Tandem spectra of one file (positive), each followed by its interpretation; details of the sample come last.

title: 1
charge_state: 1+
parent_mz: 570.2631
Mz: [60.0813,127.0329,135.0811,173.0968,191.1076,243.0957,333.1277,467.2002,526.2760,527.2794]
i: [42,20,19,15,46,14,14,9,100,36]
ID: Small ions: 135.0811 C9H11O+, 60.0813 C3H10N+. No formula scored well. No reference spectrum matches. RT 207 s.

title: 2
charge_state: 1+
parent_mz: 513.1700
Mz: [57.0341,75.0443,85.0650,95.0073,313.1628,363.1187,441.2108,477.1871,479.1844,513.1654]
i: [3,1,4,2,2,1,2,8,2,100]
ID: Small ions: 85.0650 C5H9O+, 75.0443 C3H7O2+, 57.0341 C3H5O+. No formula scored well. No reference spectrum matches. RT 227 s.

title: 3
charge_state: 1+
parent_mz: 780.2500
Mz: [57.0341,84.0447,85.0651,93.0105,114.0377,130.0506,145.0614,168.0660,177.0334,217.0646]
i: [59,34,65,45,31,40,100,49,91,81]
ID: Small ions: 168.0660 C8H10NO3+, 145.0614 C5H9N2O3+, 130.0506 C5H8NO3+, 85.0651 C5H9O+, 84.0447 C4H6NO+, 57.0341 C3H5O+. Often a marker: 84.0447 (glutamate or glutamine fragment); isomers are possible. No formula scored well. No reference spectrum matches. RT 201 s.

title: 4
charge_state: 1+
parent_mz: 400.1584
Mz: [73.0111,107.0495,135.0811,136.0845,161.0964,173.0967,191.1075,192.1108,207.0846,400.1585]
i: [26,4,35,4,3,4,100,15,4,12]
ion: ["C3H5S+","C7H7O+","C9H11O+",null,null,"C12H13O+","C12H15O2+",null,"C12H15OS+ loss of C10H11NO3","C22H26NO4S+ precursor"]
ID: Tentative composition C22H26NO4S+. Confidence 0.79. RT 229 s.

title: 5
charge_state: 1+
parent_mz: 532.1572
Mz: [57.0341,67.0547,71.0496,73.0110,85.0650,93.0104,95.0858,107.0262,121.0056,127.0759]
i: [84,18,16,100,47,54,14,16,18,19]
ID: Small ions: 127.0759 C7H11O2+, 95.0858 C7H11+, 85.0650 C5H9O+, 71.0496 C4H7O+, 67.0547 C5H7+, 57.0341 C3H5O+. No formula scored well. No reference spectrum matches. RT 207 s.

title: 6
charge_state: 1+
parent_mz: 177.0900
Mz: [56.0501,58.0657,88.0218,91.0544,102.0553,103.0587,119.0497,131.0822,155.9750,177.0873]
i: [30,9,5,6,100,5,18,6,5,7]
ion: ["C3H6N+ loss of C3H7NO4","C3H8N+ loss of C3H5NO4",null,null,"C4H8NO2+ loss of C2H5NO2",null,null,"C5H11N2O2+ loss of CH2O2",null,"C6H13N2O4+ precursor"]
ID: Likely formula C6H12N2O4 ([M+H]+, ion C6H13N2O4+). Class: Carboxylic acids and derivatives. Confidence 0.88. RT 218 s.
Chance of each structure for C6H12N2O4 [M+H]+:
- Ethylenediaminediacetic acid, O=C(O)CNCCNCC(=O)O (23%)
- not listed (77%)

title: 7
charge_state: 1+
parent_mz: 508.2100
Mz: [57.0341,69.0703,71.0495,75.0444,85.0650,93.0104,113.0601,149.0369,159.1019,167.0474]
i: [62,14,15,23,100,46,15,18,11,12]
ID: Small ions: 159.1019 C8H15O3+, 113.0601 C6H9O2+, 85.0650 C5H9O+, 75.0444 C3H7O2+, 71.0495 C4H7O+, 69.0703 C5H9+, 57.0341 C3H5O+. Tentative formulas, best first: C25H35NO8P+, score 0.22. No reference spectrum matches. RT 228 s.

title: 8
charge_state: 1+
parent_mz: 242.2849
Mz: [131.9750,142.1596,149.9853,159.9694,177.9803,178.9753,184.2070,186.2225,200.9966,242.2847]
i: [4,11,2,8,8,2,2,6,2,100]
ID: Tentatively Tetrabutylammonium, CCCC[N+](CCCC)(CCCC)CCCC (C16H36N, [M]+). RT 230 s.

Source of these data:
Organism: Mus musculus
Acquired on: Q Exactive
Preparation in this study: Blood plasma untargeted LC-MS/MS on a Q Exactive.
Sample: material: blood plasma; time: 10 weeks
Data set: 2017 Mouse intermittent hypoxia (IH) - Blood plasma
Tags: intermittent hypoxia, Blood plasma
